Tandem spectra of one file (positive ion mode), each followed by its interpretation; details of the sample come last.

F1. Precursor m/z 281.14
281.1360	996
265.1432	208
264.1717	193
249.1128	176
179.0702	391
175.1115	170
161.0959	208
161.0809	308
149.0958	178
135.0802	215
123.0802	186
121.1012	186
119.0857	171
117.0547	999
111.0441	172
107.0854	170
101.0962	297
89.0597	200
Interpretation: Fragments with one fitting formula: 121.1012 C9H13+, 119.0857 C9H11+, 117.0547 C5H9O3+, 107.0854 C8H11+, 89.0597 C4H9O2+. Commonly read as 89.0597 (polyethylene glycol unit), though other structures fit. RT = 452 s

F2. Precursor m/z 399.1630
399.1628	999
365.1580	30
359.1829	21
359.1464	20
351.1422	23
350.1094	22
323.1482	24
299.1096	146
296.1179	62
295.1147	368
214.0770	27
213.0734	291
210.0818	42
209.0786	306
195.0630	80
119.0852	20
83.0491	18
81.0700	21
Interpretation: Fragments with one fitting formula: 119.0852 C9H11+, 81.0700 C6H9+. RT = 449 s

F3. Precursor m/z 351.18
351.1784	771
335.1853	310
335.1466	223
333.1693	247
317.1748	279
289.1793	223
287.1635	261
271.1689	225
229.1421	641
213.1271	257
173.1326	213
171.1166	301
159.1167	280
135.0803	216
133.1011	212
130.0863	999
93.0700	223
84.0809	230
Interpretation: Fragments with one fitting formula: 173.1326 C13H17+, 159.1167 C12H15+, 133.1011 C10H13+, 93.0700 C7H9+, 84.0809 C5H10N+. Commonly read as 84.0809 (lysine or pipecolate immonium), though other structures fit. RT = 452 s

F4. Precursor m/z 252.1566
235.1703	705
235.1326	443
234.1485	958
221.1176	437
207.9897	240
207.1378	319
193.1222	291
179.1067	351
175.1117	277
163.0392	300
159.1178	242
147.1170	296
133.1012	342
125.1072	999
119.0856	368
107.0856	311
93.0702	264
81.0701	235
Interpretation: Fragments with one fitting formula: 81.0701 C6H9+. RT = 442 s

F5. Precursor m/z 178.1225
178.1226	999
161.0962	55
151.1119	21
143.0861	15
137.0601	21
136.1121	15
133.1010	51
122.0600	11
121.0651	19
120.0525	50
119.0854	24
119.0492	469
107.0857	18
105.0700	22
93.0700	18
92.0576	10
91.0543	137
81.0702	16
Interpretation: Fragments with one fitting formula: 133.1010 C10H13+, 119.0854 C9H11+, 91.0543 C7H7+. Commonly read as 91.0543 (benzyl or tropylium), though other structures fit. RT = 450 s

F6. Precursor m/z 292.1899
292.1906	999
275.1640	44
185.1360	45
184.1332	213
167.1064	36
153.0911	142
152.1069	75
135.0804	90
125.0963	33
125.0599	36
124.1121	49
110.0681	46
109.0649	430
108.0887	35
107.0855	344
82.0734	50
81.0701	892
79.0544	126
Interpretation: Fragments with one fitting formula: 124.1121 C8H14N+, 107.0855 C8H11+, 81.0701 C6H9+, 79.0544 C6H7+. RT = 454 s

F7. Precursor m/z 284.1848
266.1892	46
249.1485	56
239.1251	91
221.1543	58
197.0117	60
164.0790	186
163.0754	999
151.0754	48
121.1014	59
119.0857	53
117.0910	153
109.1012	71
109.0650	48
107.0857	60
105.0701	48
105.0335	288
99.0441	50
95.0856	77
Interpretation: Fragments with one fitting formula: 121.1014 C9H13+, 119.0857 C9H11+, 109.1012 C8H13+, 107.0857 C8H11+, 95.0856 C7H11+. RT = 454 s

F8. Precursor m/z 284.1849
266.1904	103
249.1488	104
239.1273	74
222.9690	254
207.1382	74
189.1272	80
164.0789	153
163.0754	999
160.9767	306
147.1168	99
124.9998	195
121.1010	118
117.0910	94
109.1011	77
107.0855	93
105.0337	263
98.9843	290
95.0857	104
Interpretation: Fragments with one fitting formula: 147.1168 C11H15+, 121.1010 C9H13+, 109.1011 C8H13+, 107.0855 C8H11+, 95.0857 C7H11+. RT = 449 s

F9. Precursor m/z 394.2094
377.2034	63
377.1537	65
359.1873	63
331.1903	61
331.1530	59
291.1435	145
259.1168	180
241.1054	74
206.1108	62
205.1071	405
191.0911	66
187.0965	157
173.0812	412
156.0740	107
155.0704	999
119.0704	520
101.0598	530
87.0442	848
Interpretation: Fragments with one fitting formula: 119.0704 C5H11O3+, 87.0442 C4H7O2+. RT = 446 s

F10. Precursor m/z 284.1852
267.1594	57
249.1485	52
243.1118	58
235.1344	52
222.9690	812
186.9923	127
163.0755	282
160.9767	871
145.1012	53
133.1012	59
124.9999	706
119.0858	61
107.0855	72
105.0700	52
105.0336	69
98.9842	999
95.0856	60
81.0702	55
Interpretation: Fragments with one fitting formula: 133.1012 C10H13+, 119.0858 C9H11+, 107.0855 C8H11+, 105.0700 C8H9+, 95.0856 C7H11+, 81.0702 C6H9+. RT = 442 s

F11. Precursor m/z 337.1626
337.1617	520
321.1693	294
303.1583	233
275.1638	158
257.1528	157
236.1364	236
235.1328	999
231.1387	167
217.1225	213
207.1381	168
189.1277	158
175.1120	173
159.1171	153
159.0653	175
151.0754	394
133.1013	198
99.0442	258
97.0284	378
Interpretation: Reads as calcium adduct ion (CaC13H31NO4S+). RT = 447 s

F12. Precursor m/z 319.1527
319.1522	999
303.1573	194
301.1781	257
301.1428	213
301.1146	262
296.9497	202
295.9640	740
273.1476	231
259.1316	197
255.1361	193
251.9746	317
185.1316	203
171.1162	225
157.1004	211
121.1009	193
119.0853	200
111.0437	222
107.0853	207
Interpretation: Fragments with one fitting formula: 121.1009 C9H13+, 119.0853 C9H11+, 107.0853 C8H11+. RT = 448 s

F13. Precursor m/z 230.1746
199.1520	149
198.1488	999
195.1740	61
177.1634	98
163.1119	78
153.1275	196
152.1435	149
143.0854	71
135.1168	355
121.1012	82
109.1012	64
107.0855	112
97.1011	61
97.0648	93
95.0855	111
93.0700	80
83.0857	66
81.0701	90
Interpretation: Fragments with one fitting formula: 152.1435 C10H18N+, 109.1012 C8H13+, 97.1011 C7H13+, 95.0855 C7H11+, 83.0857 C6H11+, 81.0701 C6H9+. RT = 450 s

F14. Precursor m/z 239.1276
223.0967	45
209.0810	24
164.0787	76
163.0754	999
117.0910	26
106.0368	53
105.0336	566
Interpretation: No annotation. RT = 455 s

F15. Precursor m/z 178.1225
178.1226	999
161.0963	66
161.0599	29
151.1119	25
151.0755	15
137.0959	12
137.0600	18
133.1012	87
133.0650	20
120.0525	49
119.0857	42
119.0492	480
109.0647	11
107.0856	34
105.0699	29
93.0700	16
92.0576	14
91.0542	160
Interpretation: Fragments with one fitting formula: 133.1012 C10H13+, 119.0857 C9H11+, 107.0856 C8H11+, 105.0699 C8H9+, 91.0542 C7H7+. Commonly read as 91.0542 (benzyl or tropylium), though other structures fit. RT = 457 s

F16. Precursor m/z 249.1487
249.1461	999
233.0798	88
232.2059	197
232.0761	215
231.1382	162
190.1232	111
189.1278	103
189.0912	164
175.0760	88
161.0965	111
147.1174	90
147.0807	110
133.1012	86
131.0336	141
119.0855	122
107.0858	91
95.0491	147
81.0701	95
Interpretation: Fragments with one fitting formula: 147.1174 C11H15+, 133.1012 C10H13+, 119.0855 C9H11+, 107.0858 C8H11+, 81.0701 C6H9+. RT = 451 s

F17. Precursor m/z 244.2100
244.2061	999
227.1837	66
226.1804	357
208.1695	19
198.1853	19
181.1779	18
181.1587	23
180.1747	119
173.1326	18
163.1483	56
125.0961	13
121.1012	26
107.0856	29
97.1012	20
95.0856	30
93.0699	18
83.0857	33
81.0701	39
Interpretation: Fragments with one fitting formula: 97.1012 C7H13+, 83.0857 C6H11+. RT = 439 s

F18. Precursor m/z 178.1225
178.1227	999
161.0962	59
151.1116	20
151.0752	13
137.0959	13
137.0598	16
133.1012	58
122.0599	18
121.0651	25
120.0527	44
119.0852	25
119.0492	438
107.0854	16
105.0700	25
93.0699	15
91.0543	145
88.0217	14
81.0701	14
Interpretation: Fragments with one fitting formula: 133.1012 C10H13+, 119.0852 C9H11+, 105.0700 C8H9+, 91.0543 C7H7+. Commonly read as 91.0543 (benzyl or tropylium), though other structures fit. RT = 444 s

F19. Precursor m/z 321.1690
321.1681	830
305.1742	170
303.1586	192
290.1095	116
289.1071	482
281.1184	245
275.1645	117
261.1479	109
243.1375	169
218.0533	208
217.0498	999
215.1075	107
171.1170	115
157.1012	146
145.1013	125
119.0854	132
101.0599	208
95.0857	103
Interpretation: Fragments with one fitting formula: 171.1170 C13H15+, 157.1012 C12H13+, 145.1013 C11H13+, 119.0854 C9H11+, 95.0857 C7H11+. RT = 454 s

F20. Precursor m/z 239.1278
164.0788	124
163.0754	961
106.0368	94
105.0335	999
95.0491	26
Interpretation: Not annotated. RT = 444 s

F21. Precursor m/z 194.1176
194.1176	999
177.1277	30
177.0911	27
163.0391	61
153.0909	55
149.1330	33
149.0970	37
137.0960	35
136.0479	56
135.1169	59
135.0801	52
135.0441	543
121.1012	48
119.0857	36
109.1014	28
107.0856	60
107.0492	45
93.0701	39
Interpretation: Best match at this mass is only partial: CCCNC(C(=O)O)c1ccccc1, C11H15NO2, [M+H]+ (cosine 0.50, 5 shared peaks). Fragments with one fitting formula: 149.0970 C10H13O+, 135.1169 C10H15+, 121.1012 C9H13+, 119.0857 C9H11+, 109.1014 C8H13+, 107.0856 C8H11+, 93.0701 C7H9+. RT = 440 s

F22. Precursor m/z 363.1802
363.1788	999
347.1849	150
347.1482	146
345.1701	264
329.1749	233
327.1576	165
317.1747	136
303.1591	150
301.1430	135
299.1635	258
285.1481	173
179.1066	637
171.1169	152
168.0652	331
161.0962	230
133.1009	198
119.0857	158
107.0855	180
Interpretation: Fragments with one fitting formula: 171.1169 C13H15+, 133.1009 C10H13+, 119.0857 C9H11+, 107.0855 C8H11+. RT = 437 s

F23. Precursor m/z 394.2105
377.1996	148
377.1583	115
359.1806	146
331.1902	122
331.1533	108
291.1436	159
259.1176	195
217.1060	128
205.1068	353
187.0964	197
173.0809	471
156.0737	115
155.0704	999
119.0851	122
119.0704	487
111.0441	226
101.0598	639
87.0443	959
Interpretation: Fragments with one fitting formula: 119.0851 C9H11+, 119.0704 C5H11O3+, 87.0443 C4H7O2+. RT = 440 s

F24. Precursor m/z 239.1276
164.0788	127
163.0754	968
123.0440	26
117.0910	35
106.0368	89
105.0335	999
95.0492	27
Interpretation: Unassigned. RT = 450 s

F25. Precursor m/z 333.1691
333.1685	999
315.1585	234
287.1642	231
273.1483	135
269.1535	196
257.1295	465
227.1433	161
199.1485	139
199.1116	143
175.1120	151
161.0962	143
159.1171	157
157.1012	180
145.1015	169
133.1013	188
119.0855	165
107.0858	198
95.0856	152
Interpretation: Fragments with one fitting formula: 159.1171 C12H15+, 157.1012 C12H13+, 145.1015 C11H13+, 133.1013 C10H13+, 119.0855 C9H11+, 107.0858 C8H11+, 95.0856 C7H11+. RT = 440 s

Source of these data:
Source given for the study: environmental samples
Instrument: Q Exactive
Preparation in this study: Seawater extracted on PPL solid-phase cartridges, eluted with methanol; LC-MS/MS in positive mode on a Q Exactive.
Method: positive mode
Material: seawater dissolved organic matter
Extract: PPL solid-phase extraction
Title: Marine DOM Hawaii K-Bay Survey
Keywords: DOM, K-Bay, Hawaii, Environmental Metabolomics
